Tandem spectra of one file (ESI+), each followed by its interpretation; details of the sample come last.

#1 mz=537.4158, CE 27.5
57.0708 [40] C4H9+, 67.0551 [53] C5H7+, 79.0550 [59] C6H7+, 81.0707 [42] C6H9+, 91.0549 [47] C7H7+, 93.0704 [59] C7H9+, 95.0862 [38] C7H11+, 281.1745 [47] C16H25O4+, 313.2736 [67] C19H37O3+, 519.4059 [100] C32H55O5+ (loss of H2O)
Assignment: Best ion formula, uncertain: C32H57O6+.

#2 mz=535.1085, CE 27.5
69.0344 [6] C4H5O+, 81.0342 [4] C5H5O+, 85.0291 [4], 87.0084 [4] C3H3O3+, 97.0290 [3], 127.0392 [4], 153.0184 [4], 159.0291 [4], 231.0485 [2], 287.0551 [100] C15H11O6+
Assignment: [M+H]+ of C24H22O14; probably UNII-Y21Y84KXUM, O=C(O)CC(=O)OCC1OC(Oc2c(-c3ccc(O)cc3)oc3cc(O)cc(O)c3c2=O)C(O)C(O)C1O or a near isomer. Likely class: Flavonoids.
Ranked candidates for C24H22O14 [M+H]+: UNII-Y21Y84KXUM, O=C(O)CC(=O)OCC1OC(Oc2c(-c3ccc(O)cc3)oc3cc(O)cc(O)c3c2=O)C(O)C(O)C1O (75%); other (25%)

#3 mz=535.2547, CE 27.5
69.0344 [9] C4H5O+, 81.0342 [7] C5H5O+, 85.0291 [14] C4H5O2+, 109.0289 [7] C6H5O2+, 115.0546 [7] C9H7+, 117.0703 [15] C9H9+, 127.0393 [12] C6H7O3+, 145.0650 [100] C10H9O+, 147.0806 [10] C10H11O+, 287.2007 [12] C19H27O2+
Assignment: Best ion formula, uncertain: C28H39O10+.

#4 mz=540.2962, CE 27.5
55.0552 [12] C4H7+, 83.0499 [100] C5H7O+, 135.0445 [4], 137.0599 [31] C8H9O2+, 151.0756 [27] C9H11O2+, 151.1115 [4], 173.0600 [5] C11H9O2+, 175.0755 [4] C11H11O2+, 189.0913 [5] C12H13O2+, 337.1436 [9] C21H21O4+
Assignment: Best ion formula, uncertain: C31H42NO7+.

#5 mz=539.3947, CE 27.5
57.0709 [50] C4H9+, 81.0707 [43] C6H9+, 93.0705 [41] C7H9+, 95.0862 [60] C7H11+, 135.1171 [42] C10H15+, 163.1120 [53] C11H15O+, 227.1281 [100] C12H19O4+, 283.1543 [61] C15H23O5+, 313.2740 [96] C19H37O3+, 521.3849 [69] C31H53O6+ (loss of H2O)
Assignment: Best ion formula, uncertain: C31H55O7+.

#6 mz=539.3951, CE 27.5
55.0552 [36] C4H7+, 57.0709 [45] C4H9+, 67.0551 [30] C5H7+, 71.0864 [33] C5H11+, 81.0706 [37] C6H9+, 95.0862 [31] C7H11+, 97.1019 [30] C7H13+, 125.0966 [26] C8H13O+, 313.2740 [59] C19H37O3+, 539.3951 [100] precursor
Assignment: Best ion formula, uncertain: C31H55O7+.

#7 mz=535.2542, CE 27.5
69.0343 [8] C4H5O+, 81.0342 [7] C5H5O+, 81.0706 [9] C6H9+, 85.0291 [12] C4H5O2+, 115.0546 [7] C9H7+, 117.0702 [15] C9H9+, 127.0393 [11] C6H7O3+, 145.0649 [100] C10H9O+, 147.0805 [10] C10H11O+, 287.2004 [12] C19H27O2+
Assignment: Best ion formula, uncertain: C28H39O10+.

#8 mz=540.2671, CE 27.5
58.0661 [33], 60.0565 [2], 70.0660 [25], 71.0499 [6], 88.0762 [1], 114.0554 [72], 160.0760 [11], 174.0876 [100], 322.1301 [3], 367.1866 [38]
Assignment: Small ions: 174.0876 C6H12N3O3+, 114.0554 C5H8NO2+. Formula candidates: C24H38N5O9+ (67% of fragment height). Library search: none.

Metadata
Species named by the depositors: Zanthoxylum armatum
Mass spectrometer: Q Exactive
Title: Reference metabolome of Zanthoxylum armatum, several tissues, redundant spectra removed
